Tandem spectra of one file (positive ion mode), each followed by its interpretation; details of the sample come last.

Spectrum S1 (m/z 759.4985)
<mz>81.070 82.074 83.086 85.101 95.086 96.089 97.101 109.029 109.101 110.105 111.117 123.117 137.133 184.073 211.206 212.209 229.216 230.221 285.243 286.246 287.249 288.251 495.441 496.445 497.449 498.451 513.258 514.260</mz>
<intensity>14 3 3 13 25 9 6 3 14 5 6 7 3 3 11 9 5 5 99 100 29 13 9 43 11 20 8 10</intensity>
By mass alone: 123.117 C9H15+, 111.117 C8H15+, 109.101 C8H13+, 97.101 C7H13+, 95.086 C7H11+, 85.101 C6H13+, 81.070 C6H9+. Elutes at 13.0 min.

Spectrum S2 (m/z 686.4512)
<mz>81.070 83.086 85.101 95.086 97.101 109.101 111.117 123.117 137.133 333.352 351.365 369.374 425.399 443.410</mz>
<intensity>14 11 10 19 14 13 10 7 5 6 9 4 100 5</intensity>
By mass alone: 123.117 C9H15+, 111.117 C8H15+, 109.101 C8H13+, 97.101 C7H13+, 95.086 C7H11+, 85.101 C6H13+, 83.086 C6H11+, 81.070 C6H9+. Elutes at 13.0 min.

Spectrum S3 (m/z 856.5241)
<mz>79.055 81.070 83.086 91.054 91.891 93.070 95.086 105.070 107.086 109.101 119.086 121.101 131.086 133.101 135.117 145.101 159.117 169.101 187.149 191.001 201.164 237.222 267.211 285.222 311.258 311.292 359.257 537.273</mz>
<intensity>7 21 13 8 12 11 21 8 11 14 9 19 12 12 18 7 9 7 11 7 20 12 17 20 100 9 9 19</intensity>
By mass alone: 169.101 C13H13+, 159.117 C12H15+, 145.101 C11H13+, 135.117 C10H15+, 131.086 C10H11+, 121.101 C9H13+, 119.086 C9H11+, 109.101 C8H13+, 107.086 C8H11+, 105.070 C8H9+, 95.086 C7H11+, 93.070 C7H9+, 91.054 C7H7+, 83.086 C6H11+, 81.070 C6H9+, 79.055 C6H7+. Elutes at 13.0 min.

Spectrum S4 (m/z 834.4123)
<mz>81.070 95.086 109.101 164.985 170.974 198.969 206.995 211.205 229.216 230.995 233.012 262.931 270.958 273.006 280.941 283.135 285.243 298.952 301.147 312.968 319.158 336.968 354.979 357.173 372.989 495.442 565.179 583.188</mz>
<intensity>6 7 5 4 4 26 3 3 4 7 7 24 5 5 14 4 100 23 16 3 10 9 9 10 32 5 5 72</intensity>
By mass alone: 95.086 C7H11+, 81.070 C6H9+. Elutes at 13.0 min.

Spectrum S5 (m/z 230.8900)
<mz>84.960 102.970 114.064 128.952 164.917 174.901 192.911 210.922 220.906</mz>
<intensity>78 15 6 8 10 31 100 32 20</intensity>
Likely inorganic or metal-containing ion. Elutes at 13.1 min.

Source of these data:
Source given for the study: Ocean Environmental Samples
Instrument: Q Exactive
Study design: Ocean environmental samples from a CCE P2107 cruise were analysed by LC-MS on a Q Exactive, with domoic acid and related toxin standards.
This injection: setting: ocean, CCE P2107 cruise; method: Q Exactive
Project: 220420 CCEP2107JA EnvMetabOrbi
MassIVE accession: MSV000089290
